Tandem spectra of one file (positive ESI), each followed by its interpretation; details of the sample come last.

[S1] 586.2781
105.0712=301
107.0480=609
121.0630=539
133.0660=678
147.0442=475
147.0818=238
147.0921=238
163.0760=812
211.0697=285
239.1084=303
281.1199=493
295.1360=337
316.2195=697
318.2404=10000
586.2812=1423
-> Tentative composition C35H40NO7+. This scan alone may not settle the call. RT = 406 s

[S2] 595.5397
81.0727=318
95.0836=331
109.1004=241
123.1156=239
137.1299=217
139.1135=218
142.1259=275
147.1195=280
161.1328=391
223.1727=758
245.2246=1155 C18H29+
263.2382=2715 C18H31O+
280.2631=10000 C18H34NO+
281.2401=1051
296.2554=767
297.2711=451
298.2669=929
298.2867=213
-> Tentative composition C36H71N2O4+. Confidence 0.65. RT = 406 s

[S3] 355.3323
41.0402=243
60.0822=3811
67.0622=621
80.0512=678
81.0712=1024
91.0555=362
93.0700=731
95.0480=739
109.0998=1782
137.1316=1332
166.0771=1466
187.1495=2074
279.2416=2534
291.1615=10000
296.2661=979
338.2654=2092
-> Tentative composition C21H43N2O2+. This scan alone may not settle the call. Much of the strong signal is not assigned to this ion. RT = 407 s

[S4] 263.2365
55.0566=2495
67.0551=8511 C5H7+ (C13H24O lost)
69.0713=2061
77.0396=1864 C6H5+ (C12H26O lost)
79.0545=7217 C6H7+ (C12H24O lost)
81.0707=10000 C6H9+ (C12H22O lost)
91.0551=4209 C7H7+ (C11H24O lost)
93.0711=1196
95.0876=8267
97.0656=2262 C6H9O+ (C12H22 lost)
105.0740=2537
107.0886=2008
109.0982=1852
119.0839=1164
123.1146=3347
133.1003=3457 C10H13+ (C8H18O lost)
135.1137=2067
147.1152=1282
161.1353=1805
179.1462=1428
245.2247=8560 C18H29+ (H2O lost)
263.2350=4880 precursor
-> The ion is C18H31O+. Confidence 1.00. RT = 408 s

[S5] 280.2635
55.0562=4448
67.0555=7178
69.0707=5317 C5H9+
79.0551=3274 C6H7+
81.0704=10000 C6H9+ (C12H25NO lost)
83.0856=3882 C6H11+ (C12H23NO lost)
91.0544=4194 C7H7+ (C11H27NO lost)
93.0696=3711 C7H9+ (C11H25NO lost)
95.0856=8779 C7H11+ (C11H23NO lost)
97.1013=2261 C7H13+ (C11H21NO lost)
105.0696=2180 C8H9+ (C10H25NO lost)
107.0852=2092 C8H11+ (C10H23NO lost)
109.1008=5039 C8H13+ (C10H21NO lost)
119.0849=2402 C9H11+ (C9H23NO lost)
121.1003=2291 C9H13+ (C9H21NO lost)
123.1165=1846 C9H15+ (C9H19NO lost)
133.0996=2539
147.1161=1698 C11H15+ (C7H19NO lost)
161.1303=1453
245.2250=2974 C18H29+ (H2O + NH3 lost)
263.2361=2588 C18H31O+ (NH3 lost)
280.2636=1852 precursor
-> The ion is C18H34NO+. Confidence 1.00. RT = 409 s

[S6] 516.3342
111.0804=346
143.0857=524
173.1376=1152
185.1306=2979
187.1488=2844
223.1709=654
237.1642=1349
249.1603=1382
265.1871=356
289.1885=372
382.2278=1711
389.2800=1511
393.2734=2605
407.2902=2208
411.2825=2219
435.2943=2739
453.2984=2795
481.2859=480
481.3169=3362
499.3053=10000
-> Losses from the precursor: NH3 to 499.3053. By mass alone: 143.0857 C11H11+. RT = 412 s

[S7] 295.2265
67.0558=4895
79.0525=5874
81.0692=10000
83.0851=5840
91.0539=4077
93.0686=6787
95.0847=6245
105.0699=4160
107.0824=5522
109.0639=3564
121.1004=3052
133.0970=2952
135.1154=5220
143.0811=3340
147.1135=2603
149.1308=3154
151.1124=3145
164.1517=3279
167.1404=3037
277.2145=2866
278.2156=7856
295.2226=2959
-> The ion is C18H31O3+. RT = 413 s

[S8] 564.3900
109.1025=1407
135.1179=348
149.1330=1462 C11H17+
157.0999=750
159.1138=1510
219.1767=443
280.2467=501
293.2246=2051 C22H29+
296.2599=1545 C18H34NO2+
318.2459=1602
349.2874=6138
349.3069=2238
367.2994=10000 C26H39O+ (C6H15NO6 lost)
-> Tentative composition C32H54NO7+. This scan alone may not settle the call. Confidence 0.77. RT = 414 s

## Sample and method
Source given for the study: unidentified soil organisms
MS platform: TripleTOF 5600
Method: positive mode, TripleTOF 5600
Material: soil
Dataset: Nitrogen deposition soil samples
